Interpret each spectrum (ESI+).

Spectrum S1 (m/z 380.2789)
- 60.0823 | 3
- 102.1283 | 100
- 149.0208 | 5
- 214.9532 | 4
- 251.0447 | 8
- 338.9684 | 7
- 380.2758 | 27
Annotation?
Fragments with one fitting formula: 102.1283 C6H16N+. Formula candidates: C22H38NO4+ (score 0.18, explains 31%). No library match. Elutes at 0.1 min.

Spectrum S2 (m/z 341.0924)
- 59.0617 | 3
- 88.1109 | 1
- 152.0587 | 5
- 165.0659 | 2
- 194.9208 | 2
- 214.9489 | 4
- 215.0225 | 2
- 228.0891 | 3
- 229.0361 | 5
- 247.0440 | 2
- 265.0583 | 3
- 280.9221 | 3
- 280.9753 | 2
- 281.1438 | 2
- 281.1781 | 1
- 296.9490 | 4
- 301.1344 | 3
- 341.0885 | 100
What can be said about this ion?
No formula scored well. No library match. Elutes at 0.2 min.

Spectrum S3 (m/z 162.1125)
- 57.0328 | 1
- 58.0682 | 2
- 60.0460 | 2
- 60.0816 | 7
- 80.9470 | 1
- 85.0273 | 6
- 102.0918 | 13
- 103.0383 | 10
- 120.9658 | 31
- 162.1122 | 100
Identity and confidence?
Composition C7H16NO3+; not identified further. Elutes at 0.4 min.

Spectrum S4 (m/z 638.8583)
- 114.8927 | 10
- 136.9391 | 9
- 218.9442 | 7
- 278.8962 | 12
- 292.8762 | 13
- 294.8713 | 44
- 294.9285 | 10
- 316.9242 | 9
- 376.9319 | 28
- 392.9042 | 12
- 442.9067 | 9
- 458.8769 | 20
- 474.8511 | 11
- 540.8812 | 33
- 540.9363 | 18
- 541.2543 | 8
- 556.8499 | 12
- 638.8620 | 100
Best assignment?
Reads as inorganic or metal-containing ion. (p = 0.80). Elutes at 0.4 min.

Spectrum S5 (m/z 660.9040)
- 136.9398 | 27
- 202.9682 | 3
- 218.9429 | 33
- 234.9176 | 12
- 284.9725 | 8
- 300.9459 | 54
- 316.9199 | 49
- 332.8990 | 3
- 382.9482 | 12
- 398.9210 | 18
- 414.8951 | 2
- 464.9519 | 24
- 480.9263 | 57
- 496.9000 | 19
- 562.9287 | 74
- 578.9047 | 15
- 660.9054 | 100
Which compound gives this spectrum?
Reads as inorganic or metal-containing ion. (p = 0.80). Elutes at 0.4 min.

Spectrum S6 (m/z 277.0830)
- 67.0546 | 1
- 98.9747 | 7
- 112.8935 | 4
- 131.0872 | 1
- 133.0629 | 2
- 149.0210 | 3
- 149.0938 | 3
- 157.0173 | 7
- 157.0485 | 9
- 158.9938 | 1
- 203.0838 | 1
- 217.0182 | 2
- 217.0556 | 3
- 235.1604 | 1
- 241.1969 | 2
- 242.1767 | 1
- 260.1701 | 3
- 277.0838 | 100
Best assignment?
Losses from the precursor: C2H2O3 to 203.0838. Fragments with one fitting formula: 67.0546 C5H7+. No formula scored well. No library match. Elutes at 0.5 min.

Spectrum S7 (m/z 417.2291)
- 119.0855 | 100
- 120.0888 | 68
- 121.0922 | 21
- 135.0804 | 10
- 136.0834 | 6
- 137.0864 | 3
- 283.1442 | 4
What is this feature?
Ion formula probably C24H33O6+. The call may need more than this one scan. (p = 0.57). Elutes at 0.6 min.
Peaks: 119.0855 = C9H11+; 135.0804 = C9H11O+

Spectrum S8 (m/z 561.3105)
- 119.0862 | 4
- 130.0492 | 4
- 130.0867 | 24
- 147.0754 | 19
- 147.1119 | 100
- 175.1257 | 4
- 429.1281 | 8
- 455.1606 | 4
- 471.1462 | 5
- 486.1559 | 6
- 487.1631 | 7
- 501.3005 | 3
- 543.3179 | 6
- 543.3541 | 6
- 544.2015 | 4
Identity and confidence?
Fragments with one fitting formula: 147.1119 C6H15N2O2+, 130.0867 C6H12NO2+. No formula scored well. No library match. Elutes at 0.6 min.

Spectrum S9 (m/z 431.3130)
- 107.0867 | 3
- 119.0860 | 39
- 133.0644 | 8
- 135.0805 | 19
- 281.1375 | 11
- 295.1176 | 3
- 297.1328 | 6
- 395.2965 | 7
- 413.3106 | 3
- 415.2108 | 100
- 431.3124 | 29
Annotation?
Fragments with one fitting formula: 135.0805 C9H11O+, 119.0860 C9H11+. No formula scored well. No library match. Elutes at 0.7 min.

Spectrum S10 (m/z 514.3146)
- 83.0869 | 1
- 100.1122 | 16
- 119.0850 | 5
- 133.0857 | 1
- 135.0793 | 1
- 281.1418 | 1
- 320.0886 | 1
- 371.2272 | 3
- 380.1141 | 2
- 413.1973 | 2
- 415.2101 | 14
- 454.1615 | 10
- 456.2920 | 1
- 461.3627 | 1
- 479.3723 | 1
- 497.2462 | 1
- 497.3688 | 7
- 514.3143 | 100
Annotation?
Fragments with one fitting formula: 119.0850 C9H11+, 100.1122 C6H14N+. No formula scored well. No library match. Elutes at 0.9 min.

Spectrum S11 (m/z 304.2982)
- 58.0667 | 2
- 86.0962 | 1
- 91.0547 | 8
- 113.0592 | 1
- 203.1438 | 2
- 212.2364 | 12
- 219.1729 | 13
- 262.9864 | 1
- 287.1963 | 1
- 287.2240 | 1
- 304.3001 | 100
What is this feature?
Tentatively Benzododecinium, CCCCCCCCCCCC[N+](C)(C)Cc1ccccc1 or a related isomer (C21H38N, [M]+). Class: Benzene and substituted derivatives. (p = 0.62). Elutes at 0.9 min.
Peaks: 91.0547 = C7H7+; 212.2364 = C14H30N+ loss of C7H8; 304.3001 = precursor
Structure candidates for C21H38N [M]+, most likely first: 62% Benzododecinium, CCCCCCCCCCCC[N+](C)(C)Cc1ccccc1; 38% something else

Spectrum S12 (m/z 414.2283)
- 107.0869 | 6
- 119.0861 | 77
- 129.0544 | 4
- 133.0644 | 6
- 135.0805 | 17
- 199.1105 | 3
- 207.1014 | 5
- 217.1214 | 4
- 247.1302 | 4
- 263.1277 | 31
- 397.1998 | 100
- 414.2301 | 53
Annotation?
C24H32NO5+; most likely C24H28O5 as [M+NH4]+. No structure assigned. (p = 0.88). Elutes at 0.9 min.
Peaks: 119.0861 = C9H11+; 133.0644 = C9H9O+; 135.0805 = C9H11O+; 207.1014 = C12H15O3+; 263.1277 = C15H19O4+ loss of C9H13NO; 397.1998 = C24H29O5+ loss of NH3; 414.2301 = precursor

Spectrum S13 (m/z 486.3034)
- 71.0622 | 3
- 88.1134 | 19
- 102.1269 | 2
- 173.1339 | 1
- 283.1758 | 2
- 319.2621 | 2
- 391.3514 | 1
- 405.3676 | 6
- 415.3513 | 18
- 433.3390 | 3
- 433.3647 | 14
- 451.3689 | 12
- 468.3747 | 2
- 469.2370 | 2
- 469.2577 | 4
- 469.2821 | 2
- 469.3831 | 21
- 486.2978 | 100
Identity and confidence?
Fragments with one fitting formula: 102.1269 C6H16N+. No formula scored well. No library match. Elutes at 1.0 min.

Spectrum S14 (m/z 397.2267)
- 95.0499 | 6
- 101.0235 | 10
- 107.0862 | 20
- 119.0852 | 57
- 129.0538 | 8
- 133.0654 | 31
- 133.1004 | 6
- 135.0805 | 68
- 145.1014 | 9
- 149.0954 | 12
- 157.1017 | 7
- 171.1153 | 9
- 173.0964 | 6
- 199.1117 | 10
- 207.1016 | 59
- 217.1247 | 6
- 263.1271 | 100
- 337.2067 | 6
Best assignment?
Fragments with one fitting formula: 157.1017 C12H13+, 145.1014 C11H13+, 135.0805 C9H11O+, 133.1004 C10H13+, 119.0852 C9H11+, 107.0862 C8H11+, 101.0235 C4H5O3+, 95.0499 C6H7O+. Formula candidates: C19H33N4O3S+ (score 0.13, explains 94%). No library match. Elutes at 1.1 min.

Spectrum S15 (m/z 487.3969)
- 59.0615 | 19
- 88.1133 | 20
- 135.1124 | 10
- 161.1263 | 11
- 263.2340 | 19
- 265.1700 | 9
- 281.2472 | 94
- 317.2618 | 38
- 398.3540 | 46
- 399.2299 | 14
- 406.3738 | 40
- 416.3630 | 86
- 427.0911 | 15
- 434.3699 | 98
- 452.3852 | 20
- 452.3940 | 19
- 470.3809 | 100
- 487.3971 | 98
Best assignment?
Fragments with one fitting formula: 135.1124 C5H15N2O2+. No formula scored well. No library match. Elutes at 1.2 min.

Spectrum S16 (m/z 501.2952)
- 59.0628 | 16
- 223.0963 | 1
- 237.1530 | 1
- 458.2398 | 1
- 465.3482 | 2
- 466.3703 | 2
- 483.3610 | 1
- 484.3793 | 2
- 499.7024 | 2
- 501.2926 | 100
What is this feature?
Ion formula probably C24H47NaO7P+. Another ion of the same compound would help confirm this. Elutes at 1.3 min.

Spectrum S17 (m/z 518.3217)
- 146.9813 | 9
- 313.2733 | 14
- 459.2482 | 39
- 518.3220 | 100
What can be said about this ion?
Tentatively the lipid LPC 16:0 (C24H50NO7P, [M+Na]+). (p = 0.64). Elutes at 1.5 min.
Peaks: 146.9813 = C2H5NaO4P+; 313.2733 = C19H37O3+; 459.2482 = C21H41NaO7P+ loss of C3H9N; 518.3220 = precursor

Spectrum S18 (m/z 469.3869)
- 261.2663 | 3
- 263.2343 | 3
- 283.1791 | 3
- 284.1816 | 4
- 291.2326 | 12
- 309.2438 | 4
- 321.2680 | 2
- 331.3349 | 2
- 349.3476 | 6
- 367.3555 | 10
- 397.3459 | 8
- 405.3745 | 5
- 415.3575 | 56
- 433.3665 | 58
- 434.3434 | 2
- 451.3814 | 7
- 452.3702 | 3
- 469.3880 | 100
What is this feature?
C28H53O5+; most likely C28H52O5 as [M+H]+. No structure assigned. (p = 0.85). Elutes at 1.6 min.
Peaks: 309.2438 = C19H33O3+ loss of C9H20O2; 331.3349 = C24H43+ loss of C4H10O5; 349.3476 = C24H45O+ loss of C4H8O4; 367.3555 = C24H47O2+ loss of C4H6O3; 397.3459 = C28H45O+ loss of H8O4; 405.3745 = C27H49O2+ loss of CH2O2 + H2O; 415.3575 = C28H47O2+ loss of 3 H2O; 433.3665 = C28H49O3+ loss of 2 H2O; 469.3880 = precursor

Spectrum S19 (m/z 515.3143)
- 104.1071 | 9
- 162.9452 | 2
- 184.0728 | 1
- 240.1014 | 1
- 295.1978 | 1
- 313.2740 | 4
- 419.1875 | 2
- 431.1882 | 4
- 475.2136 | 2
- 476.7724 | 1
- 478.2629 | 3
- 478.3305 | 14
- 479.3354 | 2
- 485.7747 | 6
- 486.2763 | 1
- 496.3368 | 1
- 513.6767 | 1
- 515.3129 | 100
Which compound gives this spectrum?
Fragments with one fitting formula: 104.1071 C5H14NO+. No formula scored well. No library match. Elutes at 1.6 min.

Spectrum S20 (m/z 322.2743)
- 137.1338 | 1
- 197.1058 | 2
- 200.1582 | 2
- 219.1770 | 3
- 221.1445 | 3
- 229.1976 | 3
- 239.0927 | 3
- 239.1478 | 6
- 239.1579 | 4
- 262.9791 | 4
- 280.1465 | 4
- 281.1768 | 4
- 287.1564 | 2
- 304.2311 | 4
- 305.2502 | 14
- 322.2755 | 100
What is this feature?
Ion formula probably C20H36NO2+. Elutes at 1.8 min.

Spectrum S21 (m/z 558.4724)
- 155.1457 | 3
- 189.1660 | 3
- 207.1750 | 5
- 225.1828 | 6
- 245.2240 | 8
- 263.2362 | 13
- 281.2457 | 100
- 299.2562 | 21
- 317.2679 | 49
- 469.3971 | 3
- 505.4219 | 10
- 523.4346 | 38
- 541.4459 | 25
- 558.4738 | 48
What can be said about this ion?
Losses from the precursor: NH3 to 541.4459, H2O + NH3 to 523.4346. No formula scored well. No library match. Elutes at 1.9 min.

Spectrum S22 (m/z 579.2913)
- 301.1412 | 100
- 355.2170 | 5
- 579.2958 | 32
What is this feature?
Composition C32H44NaO8+; not identified further. This scan alone may not settle the call. (p = 0.95). Elutes at 2.0 min.
Peaks: 301.1412 = C16H22NaO4+; 579.2958 = precursor

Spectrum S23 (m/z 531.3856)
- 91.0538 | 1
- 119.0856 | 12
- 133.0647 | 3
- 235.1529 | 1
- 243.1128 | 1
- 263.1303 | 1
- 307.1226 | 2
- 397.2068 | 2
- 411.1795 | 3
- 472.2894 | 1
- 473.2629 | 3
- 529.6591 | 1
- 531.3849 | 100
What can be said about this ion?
C27H56NaO8+; most likely C27H56O8 as [M+Na]+. No structure assigned. Class: Organooxygen compounds. Another ion of the same compound would help confirm this. (p = 0.86). Elutes at 2.0 min.
Peaks: 91.0538 = C7H7+; 119.0856 = C9H11+; 133.0647 = C9H9O+; 235.1529 = C11H23O5+; 531.3849 = precursor

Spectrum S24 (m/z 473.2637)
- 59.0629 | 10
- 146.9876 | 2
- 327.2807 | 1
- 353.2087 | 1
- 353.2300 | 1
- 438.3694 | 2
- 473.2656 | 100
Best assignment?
Composition C22H43NaO7P+; not identified further. Another ion of the same compound would help confirm this. Elutes at 2.0 min.

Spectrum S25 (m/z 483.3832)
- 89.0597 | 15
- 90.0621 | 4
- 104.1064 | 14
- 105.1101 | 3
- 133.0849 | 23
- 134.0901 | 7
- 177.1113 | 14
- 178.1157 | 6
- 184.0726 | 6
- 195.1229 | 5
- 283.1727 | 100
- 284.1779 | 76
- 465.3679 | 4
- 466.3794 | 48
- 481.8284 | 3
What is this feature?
Fragments with one fitting formula: 104.1064 C5H14NO+, 89.0597 C4H9O2+. No formula scored well. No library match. Elutes at 2.0 min.

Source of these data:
Study design: Untargeted lipidomics compares hepatic lipid profiles of wild type and knockout mice fed a high fat diet for 10 weeks. Each sample pooled liver tissue from three mice of the same group.
Sample: method: QTOF positive mode; run type: pooled QC
Study: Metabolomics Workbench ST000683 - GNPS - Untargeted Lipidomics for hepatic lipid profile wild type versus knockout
Tags: Metabolomics Workbench, ST000683, MS analysis
